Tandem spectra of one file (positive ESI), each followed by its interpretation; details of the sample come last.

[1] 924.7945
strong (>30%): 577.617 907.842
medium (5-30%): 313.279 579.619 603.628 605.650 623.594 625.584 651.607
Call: Ion formula probably C59H106NO6+. Retention 4253 s.
Fragment ions: 623.594 = C40H79O4+ | 651.607 = C45H79O2+

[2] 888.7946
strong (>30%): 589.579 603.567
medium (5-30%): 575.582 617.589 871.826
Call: Ion formula probably C56H106NO6+. Retention 4256 s.
Fragment ions: 603.567 = C40H75O3+

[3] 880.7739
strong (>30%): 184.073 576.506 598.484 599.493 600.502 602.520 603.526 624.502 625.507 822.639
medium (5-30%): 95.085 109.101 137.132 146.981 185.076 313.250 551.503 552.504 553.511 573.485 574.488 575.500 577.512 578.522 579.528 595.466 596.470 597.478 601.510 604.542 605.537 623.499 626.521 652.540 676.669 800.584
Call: Fragments with one fitting formula: 137.132 C10H17+, 109.101 C8H13+, 95.085 C7H11+. Retention 4254 s.

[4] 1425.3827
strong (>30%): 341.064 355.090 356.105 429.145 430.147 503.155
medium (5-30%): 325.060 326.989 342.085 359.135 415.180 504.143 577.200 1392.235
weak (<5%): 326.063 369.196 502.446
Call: Likely siloxane background ion. A better scan would help confirm this. Retention 4249 s.

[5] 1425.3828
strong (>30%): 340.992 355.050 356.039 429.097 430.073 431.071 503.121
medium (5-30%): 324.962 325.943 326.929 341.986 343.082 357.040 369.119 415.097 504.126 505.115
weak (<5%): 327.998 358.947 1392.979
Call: Likely siloxane background ion. A better scan would help confirm this. Retention 4248 s.

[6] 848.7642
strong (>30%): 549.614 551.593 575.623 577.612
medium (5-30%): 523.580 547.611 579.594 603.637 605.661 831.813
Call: Ion formula probably C53H102NO6+. A better scan would help confirm this. Retention 4252 s.

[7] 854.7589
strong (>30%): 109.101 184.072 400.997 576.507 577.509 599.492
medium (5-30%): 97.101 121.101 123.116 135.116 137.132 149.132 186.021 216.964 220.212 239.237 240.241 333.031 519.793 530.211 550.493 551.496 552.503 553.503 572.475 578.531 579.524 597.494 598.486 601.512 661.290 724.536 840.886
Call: Fragments with one fitting formula: 149.132 C11H17+, 137.132 C10H17+, 135.116 C10H15+, 123.116 C9H15+, 121.101 C9H13+, 109.101 C8H13+, 97.101 C7H13+. Retention 4247 s.

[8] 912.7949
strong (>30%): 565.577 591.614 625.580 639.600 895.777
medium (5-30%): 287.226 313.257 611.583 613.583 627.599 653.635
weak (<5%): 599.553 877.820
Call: Ion formula probably C58H106NO6+. A better scan would help confirm this. Retention 4254 s.

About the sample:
Source: Homo sapiens
Mass spectrometer: LTQ Orbitrap Velos
Study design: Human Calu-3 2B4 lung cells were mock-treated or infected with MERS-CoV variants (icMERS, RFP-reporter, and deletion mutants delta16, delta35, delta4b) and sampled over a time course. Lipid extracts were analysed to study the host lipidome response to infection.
Material: Calu-3 2B4 cells
Treatment: MERS-CoV delta16 mutant infection
Method: lipidomics, positive mode
Time: 3 hours
Project: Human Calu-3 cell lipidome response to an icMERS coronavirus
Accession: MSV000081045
